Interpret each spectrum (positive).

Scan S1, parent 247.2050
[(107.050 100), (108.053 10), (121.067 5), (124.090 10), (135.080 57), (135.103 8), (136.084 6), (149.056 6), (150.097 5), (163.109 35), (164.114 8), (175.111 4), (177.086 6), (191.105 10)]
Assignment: Low-mass fragments fit 107.050 C7H7O+. Observed at 6.6 min.

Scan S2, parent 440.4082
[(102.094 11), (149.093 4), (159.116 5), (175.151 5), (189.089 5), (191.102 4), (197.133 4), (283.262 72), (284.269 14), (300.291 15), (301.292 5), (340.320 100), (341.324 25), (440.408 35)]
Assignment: The ion is C27H54NO3+. A better scan would help confirm this. Observed at 6.7 min.

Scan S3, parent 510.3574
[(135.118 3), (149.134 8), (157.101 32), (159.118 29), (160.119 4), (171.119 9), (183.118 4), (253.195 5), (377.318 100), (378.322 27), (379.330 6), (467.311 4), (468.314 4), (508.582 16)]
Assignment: Ion formula probably C32H48NO4+. A better scan would help confirm this. Observed at 6.8 min.

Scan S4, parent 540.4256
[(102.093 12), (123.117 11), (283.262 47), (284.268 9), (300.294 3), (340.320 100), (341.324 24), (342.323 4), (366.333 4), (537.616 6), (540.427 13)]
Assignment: Ion formula probably C31H58NO6+. A better scan would help confirm this. Observed at 6.8 min.

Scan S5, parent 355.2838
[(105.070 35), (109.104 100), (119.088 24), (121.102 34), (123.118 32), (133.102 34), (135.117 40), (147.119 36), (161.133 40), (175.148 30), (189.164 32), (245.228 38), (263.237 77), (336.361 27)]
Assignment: Ion formula probably C21H39O4+. This ion alone may not settle the call. Observed at 6.9 min.

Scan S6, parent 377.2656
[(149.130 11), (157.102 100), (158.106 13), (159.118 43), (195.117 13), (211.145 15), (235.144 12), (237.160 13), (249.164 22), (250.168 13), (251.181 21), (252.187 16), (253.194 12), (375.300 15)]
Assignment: The ion is C21H38NaO4+. This ion alone may not settle the call. Observed at 6.9 min.

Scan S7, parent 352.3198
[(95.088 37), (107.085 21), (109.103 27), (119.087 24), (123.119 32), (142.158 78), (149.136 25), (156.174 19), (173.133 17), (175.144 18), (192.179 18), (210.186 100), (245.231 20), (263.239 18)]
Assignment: Ion formula probably C22H42NO2+. A better scan would help confirm this. Observed at 7.0 min.

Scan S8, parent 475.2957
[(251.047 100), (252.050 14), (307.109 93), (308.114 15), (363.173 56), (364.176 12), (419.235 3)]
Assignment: Main product ions: 307.109 C16H20O4P+, 251.047 C12H12O4P+. Likely formula C28H43O4P ([M+H]+, ion C28H44O4P+). Class: Organic phosphoric acids and derivatives. Observed at 7.1 min.
Candidates for C28H43O4P [M+H]+, with the chance of each: bis(2,4-ditert-butylphenyl) hydrogen phosphate, CC(C)(C)c1ccc(OP(=O)(O)Oc2ccc(C(C)(C)C)cc2C(C)(C)C)c(C(C)(C)C)c1, p=30% | bis(2,6-ditert-butylphenyl) hydrogen phosphate, CC(C)(C)c1cccc(C(C)(C)C)c1OP(=O)(O)Oc1c(C(C)(C)C)cccc1C(C)(C)C, p=7% | CC(C)(C)CC(C)(C)c1ccc(OP(=O)(O)Oc2ccc(C(C)(C)CC(C)(C)C)cc2)cc1, p=4% | bis(3,5-ditert-butylphenyl) hydrogen phosphate, CC(C)(C)c1cc(OP(=O)(O)Oc2cc(C(C)(C)C)cc(C(C)(C)C)c2)cc(C(C)(C)C)c1, p=3% | not listed, p=56%

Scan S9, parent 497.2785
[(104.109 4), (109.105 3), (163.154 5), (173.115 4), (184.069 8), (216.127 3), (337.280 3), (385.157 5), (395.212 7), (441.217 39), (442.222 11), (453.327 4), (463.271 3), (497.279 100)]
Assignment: Likely formula C28H43O4P ([M+Na]+, ion C28H43NaO4P+). Class: Organic phosphoric acids and derivatives. This ion alone may not settle the call. Observed at 7.1 min.

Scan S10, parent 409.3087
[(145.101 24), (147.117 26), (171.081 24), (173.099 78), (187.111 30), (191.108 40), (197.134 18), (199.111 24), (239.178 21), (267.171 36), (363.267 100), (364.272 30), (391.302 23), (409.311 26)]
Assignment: Ion formula probably C28H41O2+. A better scan would help confirm this. Observed at 7.1 min.

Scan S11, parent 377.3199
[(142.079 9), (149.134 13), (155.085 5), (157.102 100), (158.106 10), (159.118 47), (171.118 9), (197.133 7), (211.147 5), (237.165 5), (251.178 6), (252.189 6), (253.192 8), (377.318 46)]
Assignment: Ion formula probably C28H41+. Observed at 7.1 min.

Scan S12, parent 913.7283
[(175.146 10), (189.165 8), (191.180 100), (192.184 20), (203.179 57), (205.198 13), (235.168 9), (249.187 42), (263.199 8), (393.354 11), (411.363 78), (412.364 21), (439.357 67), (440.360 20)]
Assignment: Ion formula probably C60H97O6+. This ion alone may not settle the call. Observed at 7.2 min.

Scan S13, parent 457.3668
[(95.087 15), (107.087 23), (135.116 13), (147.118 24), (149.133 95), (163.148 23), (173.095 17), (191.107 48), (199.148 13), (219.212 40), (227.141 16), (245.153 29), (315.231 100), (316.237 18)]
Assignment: Assigned ions: 191.107 C12H15O2+, 149.133 C11H17+. The ion is C30H49O3+. Observed at 7.3 min.

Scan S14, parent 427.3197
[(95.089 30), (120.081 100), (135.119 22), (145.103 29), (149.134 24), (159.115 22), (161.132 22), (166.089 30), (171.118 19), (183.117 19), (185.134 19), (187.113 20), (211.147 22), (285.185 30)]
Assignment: Low-mass fragments fit 171.118 C13H15+, 149.134 C11H17+, 145.103 C11H13+, 120.081 C8H10N+. Observed at 7.4 min.

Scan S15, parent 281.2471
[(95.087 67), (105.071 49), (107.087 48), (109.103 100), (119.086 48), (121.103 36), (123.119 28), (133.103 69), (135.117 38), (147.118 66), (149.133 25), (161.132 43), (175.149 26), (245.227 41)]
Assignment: The ion is C18H33O2+. A better scan would help confirm this. Observed at 7.4 min.

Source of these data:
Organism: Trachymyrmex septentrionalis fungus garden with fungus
Acquired on: maXis
Study design: Fungus gardens of the ant Trachymyrmex septentrionalis colonized with the fungal strain JKS1884 were deconstructed into many sub-samples and extracted for metabolomics. The design maps chemistry across fungus garden pieces, with ants, blanks and standards as controls.
Sample metadata: extract: dichloromethane-methanol 2:1; material: fungus garden; method: C18 reverse phase, ESI positive, maXis Q-TOF; strain: JKS1884
Title: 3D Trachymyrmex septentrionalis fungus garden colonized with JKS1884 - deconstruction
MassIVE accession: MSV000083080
